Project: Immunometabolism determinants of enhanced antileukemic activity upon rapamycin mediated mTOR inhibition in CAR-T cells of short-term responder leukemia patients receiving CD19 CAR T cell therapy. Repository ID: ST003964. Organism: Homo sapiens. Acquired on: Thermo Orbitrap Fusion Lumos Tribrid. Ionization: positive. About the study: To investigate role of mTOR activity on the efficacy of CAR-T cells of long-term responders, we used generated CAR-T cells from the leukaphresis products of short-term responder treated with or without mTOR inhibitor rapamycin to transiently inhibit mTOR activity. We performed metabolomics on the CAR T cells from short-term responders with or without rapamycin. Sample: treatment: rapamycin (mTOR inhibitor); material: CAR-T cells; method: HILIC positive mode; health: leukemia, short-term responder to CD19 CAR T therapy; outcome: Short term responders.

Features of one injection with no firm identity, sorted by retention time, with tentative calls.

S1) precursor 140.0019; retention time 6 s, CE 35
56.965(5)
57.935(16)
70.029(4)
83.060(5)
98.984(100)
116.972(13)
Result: Likely inorganic or metal-containing ion.

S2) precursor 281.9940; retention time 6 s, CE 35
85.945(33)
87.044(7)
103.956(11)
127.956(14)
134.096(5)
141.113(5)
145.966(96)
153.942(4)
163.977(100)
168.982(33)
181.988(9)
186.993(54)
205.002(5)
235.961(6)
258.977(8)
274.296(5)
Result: Likely inorganic or metal-containing ion.

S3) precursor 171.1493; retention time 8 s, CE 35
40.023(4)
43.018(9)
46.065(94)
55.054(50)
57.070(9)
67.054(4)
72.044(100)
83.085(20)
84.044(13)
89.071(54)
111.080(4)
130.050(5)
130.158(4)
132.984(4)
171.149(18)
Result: [M+H]+ of C9H18N2O; best candidate, uncertain: 3-Cyclohexyl-1,1-dimethylurea, CN(C)C(=O)NC1CCCCC1. Likely class: Organic carbonic acids and derivatives.
Chance of each structure for C9H18N2O [M+H]+: 3-Cyclohexyl-1,1-dimethylurea, CN(C)C(=O)NC1CCCCC1: 50%; not listed: 50%
Peak assignments: 171.149 = precursor; 111.080 = C7H11O+ loss of C2H8N2; 89.071 = C3H9N2O+ loss of C6H10; 84.044 = C4H6NO+ loss of C5H13N; 83.085 = C6H11+ loss of C3H8N2O; 72.044 = C3H6NO+ loss of C6H13N; 67.054 = C5H7+ loss of C4H12N2O; 57.070 = C4H9+ loss of C5H10N2O; 55.054 = C4H7+ loss of C5H12N2O; 46.065 = C2H8N+ loss of C7H11NO; 43.018 = C2H3O+ loss of C7H16N2

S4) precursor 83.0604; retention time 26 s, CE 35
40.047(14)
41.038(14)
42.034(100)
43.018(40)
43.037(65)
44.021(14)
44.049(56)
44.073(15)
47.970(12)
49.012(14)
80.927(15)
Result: Composition C4H7N2+; not identified further. Some main peaks are unassigned, so the spectrum may be mixed.

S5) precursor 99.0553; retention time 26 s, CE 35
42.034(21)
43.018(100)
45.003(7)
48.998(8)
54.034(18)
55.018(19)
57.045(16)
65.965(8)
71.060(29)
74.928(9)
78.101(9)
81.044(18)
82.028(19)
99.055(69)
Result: Ion C4H7N2O+, likely [M+H]+ of C4H6N2O; structure open. The spectrum may be mixed.
Chance of each structure for C4H6N2O [M+H]+: 4-amino-1H-pyrrol-3-ol, Nc1c[nH]cc1O: 13%; NC1=NCCC1=O (in silico): 12%; 5-amino-3,4-dihydropyrrol-2-one, NC1=NC(=O)CC1: 4%; 5-amino-2,4-dihydropyrrol-3-one, NC1=NCC(=O)C1: 4%; not listed: 67%
Peak assignments: 99.055 = precursor; 82.028 = C4H4NO+ loss of NH3; 81.044 = C4H5N2+ loss of H2O; 71.060 = C3H7N2+ loss of CO; 57.045 = C2H5N2+ loss of C2H2O; 55.018 = C3H3O+ loss of CH4N2; 54.034 = C3H4N+ loss of CH3NO; 43.018 = C2H3O+ loss of C2H4N2; 42.034 = C2H4N+ loss of C2H3NO

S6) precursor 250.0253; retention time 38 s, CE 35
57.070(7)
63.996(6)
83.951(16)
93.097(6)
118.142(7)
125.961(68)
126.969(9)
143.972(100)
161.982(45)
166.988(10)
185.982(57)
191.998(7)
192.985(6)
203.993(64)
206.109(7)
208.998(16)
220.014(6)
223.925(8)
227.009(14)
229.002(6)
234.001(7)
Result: Likely inorganic or metal-containing ion.

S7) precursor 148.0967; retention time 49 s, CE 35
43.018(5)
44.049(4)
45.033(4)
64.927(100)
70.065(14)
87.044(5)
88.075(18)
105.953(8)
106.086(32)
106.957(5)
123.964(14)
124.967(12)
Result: Composition C6H14NO3+; not identified further. Some main peaks are unassigned, so the spectrum may be mixed. The spectrum may be mixed.

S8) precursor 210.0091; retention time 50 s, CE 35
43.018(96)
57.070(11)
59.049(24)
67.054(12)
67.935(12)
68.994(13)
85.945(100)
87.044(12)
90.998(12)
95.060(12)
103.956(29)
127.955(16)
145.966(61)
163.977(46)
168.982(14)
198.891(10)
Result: Reads as iron adduct ion (FeC7H10N2O2+).

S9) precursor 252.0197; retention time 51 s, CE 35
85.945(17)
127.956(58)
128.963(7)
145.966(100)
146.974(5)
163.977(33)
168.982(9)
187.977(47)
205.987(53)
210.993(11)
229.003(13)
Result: Likely inorganic or metal-containing ion.

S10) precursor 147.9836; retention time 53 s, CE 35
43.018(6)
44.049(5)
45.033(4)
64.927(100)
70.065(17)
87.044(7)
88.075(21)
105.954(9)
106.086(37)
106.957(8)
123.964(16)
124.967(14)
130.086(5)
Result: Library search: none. No confident formula. The spectrum may be mixed.

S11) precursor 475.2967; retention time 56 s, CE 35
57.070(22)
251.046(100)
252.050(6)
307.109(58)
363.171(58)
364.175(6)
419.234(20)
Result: Ion C28H44O4P+, likely [M+H]+ of C28H43O4P; structure open. Likely class: Organic phosphoric acids and derivatives.
Chance of each structure for C28H43O4P [M+H]+: bis(2,4-ditert-butylphenyl) hydrogen phosphate, CC(C)(C)c1ccc(OP(=O)(O)Oc2ccc(C(C)(C)C)cc2C(C)(C)C)c(C(C)(C)C)c1: 30%; bis(2,6-ditert-butylphenyl) hydrogen phosphate, CC(C)(C)c1cccc(C(C)(C)C)c1OP(=O)(O)Oc1c(C(C)(C)C)cccc1C(C)(C)C: 7%; CC(C)(C)CC(C)(C)c1ccc(OP(=O)(O)Oc2ccc(C(C)(C)CC(C)(C)C)cc2)cc1: 4%; bis(3,5-ditert-butylphenyl) hydrogen phosphate, CC(C)(C)c1cc(OP(=O)(O)Oc2cc(C(C)(C)C)cc(C(C)(C)C)c2)cc(C(C)(C)C)c1: 3%; not listed: 56%
Peak assignments: 419.234 = C24H36O4P+ loss of C4H8; 363.171 = C20H28O4P+ loss of C8H16; 307.109 = C16H20O4P+ loss of C12H24; 251.046 = C12H12O4P+; 57.070 = C4H9+

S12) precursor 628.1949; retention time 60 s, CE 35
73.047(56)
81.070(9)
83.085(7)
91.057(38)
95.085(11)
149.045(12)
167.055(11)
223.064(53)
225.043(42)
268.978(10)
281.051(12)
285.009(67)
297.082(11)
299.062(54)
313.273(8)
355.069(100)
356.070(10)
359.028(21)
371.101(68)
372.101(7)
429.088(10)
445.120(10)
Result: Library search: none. No confident formula. Fragments with one fitting formula: 95.085 C7H11+, 83.085 C6H11+, 81.070 C6H9+.

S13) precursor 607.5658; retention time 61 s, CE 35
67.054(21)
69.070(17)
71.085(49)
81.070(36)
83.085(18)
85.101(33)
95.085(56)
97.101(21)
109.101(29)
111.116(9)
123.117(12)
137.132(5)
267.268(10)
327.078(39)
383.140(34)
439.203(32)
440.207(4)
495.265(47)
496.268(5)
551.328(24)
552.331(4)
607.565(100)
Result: Ion C39H75O4+, likely [M+H-H2O]+ of C39H76O5; structure open. Likely class: Glycerolipids.
Peak assignments: 607.565 = precursor; 267.268 = C18H35O+; 137.132 = C10H17+; 123.117 = C9H15+; 111.116 = C8H15+; 109.101 = C8H13+; 97.101 = C7H13+; 95.085 = C7H11+; 85.101 = C6H13+; 83.085 = C6H11+; 81.070 = C6H9+; 71.085 = C5H11+; 69.070 = C5H9+; 67.054 = C5H7+

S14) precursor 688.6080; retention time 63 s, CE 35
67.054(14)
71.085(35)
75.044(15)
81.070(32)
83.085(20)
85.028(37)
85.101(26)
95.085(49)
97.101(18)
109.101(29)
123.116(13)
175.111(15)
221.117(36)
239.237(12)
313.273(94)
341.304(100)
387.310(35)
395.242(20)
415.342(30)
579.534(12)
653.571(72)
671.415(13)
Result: Tentatively CCCCCCCCCCCCCCCCCC(=O)OCC(CO)OC(CO)COC(=O)CCCCCCCCCCCCCCC or a related isomer (C40H78O7, [M+NH4]+). Likely class: Glycerolipids.
Chance of each structure for C40H78O7 [M+NH4]+: CCCCCCCCCCCCCCCCCC(=O)OCC(O)COCC(O)COC(=O)CCCCCCCCCCCCCCC (in silico): 6%; CCCCCCCCCCCCCCCCCC(=O)OCC(COC(=O)CCCCCCCCCCCCCCC)OCC(O)CO: 6%; CCCCCCCCCCCCCCCCCC(=O)OCC(CO)OC(CO)COC(=O)CCCCCCCCCCCCCCC: 5%; CCCCCCCCCCCCCCCCCC(=O)OCC(COCC(O)CO)OC(=O)CCCCCCCCCCCCCCC (in silico): 3%; not listed: 80%
Peak assignments: 653.571 = C40H77O6+ loss of H2O + NH3; 579.534 = C37H71O4+ loss of C3H11NO3; 415.342 = C24H47O5+; 387.310 = C22H43O5+; 341.304 = C21H41O3+; 313.273 = C19H37O3+; 239.237 = C16H31O+; 221.117 = C13H17O3+; 175.111 = C12H15O+; 123.116 = C9H15+; 109.101 = C8H13+; 97.101 = C7H13+; 95.085 = C7H11+; 85.101 = C6H13+; 85.028 = C4H5O2+; 83.085 = C6H11+; 81.070 = C6H9+; 75.044 = C3H7O2+; 71.085 = C5H11+; 67.054 = C5H7+

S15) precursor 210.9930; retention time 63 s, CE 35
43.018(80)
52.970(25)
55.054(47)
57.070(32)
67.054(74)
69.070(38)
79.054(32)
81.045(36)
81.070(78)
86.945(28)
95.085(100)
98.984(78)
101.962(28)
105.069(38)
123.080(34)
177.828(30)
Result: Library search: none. No confident formula.

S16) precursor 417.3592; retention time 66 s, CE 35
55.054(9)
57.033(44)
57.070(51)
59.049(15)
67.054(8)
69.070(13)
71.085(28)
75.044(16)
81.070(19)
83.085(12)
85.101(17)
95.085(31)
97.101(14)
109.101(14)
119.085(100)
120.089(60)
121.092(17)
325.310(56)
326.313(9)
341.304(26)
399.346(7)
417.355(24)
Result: Ion formula probably C24H49O5+. This ion alone may not settle the call.
Peak assignments: 417.355 = precursor; 399.346 = C24H47O4+ loss of H2O; 341.304 = C21H41O3+ loss of C3H8O2; 325.310 = C21H41O2+ loss of C3H8O3; 119.085 = C9H11+; 109.101 = C8H13+; 97.101 = C7H13+; 95.085 = C7H11+; 85.101 = C6H13+; 83.085 = C6H11+; 81.070 = C6H9+; 75.044 = C3H7O2+; 71.085 = C5H11+; 69.070 = C5H9+; 67.054 = C5H7+; 59.049 = C3H7O+; 57.070 = C4H9+; 57.033 = C3H5O+; 55.054 = C4H7+

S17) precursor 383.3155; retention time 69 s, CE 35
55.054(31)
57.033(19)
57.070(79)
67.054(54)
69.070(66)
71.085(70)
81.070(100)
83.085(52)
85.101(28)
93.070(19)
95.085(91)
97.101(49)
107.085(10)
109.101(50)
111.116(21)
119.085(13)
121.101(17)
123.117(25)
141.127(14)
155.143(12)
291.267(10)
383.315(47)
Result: Ion C23H43O4+, likely [M+H-H2O]+ of C23H44O5; structure open. Likely class: Glycerolipids.
Peak assignments: 383.315 = precursor; 291.267 = C20H35O+ loss of C3H8O3; 155.143 = C10H19O+; 141.127 = C9H17O+; 123.117 = C9H15+; 121.101 = C9H13+; 119.085 = C9H11+; 111.116 = C8H15+; 109.101 = C8H13+; 107.085 = C8H11+; 97.101 = C7H13+; 95.085 = C7H11+; 93.070 = C7H9+; 85.101 = C6H13+; 83.085 = C6H11+; 81.070 = C6H9+; 71.085 = C5H11+; 69.070 = C5H9+; 67.054 = C5H7+; 57.070 = C4H9+; 57.033 = C3H5O+; 55.054 = C4H7+

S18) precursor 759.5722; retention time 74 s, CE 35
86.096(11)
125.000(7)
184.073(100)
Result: A weak lead: PC 34:2, C42H80NO8P, [M+H]+. What was isolated is the M+1 isotope of that ion.

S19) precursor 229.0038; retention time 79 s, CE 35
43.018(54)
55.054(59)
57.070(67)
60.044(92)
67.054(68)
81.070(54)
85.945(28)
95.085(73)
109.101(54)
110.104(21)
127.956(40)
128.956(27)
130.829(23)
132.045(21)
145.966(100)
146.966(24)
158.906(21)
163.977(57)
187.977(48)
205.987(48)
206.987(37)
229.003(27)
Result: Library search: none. No confident formula.

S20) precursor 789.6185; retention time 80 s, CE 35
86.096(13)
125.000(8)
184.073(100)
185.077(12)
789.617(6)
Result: Probably PC 36:1, C44H86NO8P, as [M+H]+. What was isolated is the M+1 isotope of that ion.

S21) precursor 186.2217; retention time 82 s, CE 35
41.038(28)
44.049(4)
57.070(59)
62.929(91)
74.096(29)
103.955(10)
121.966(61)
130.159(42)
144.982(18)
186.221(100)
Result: Composition C12H28N+; not identified further.

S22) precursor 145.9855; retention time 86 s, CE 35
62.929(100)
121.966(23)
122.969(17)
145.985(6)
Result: Likely inorganic or metal-containing ion.
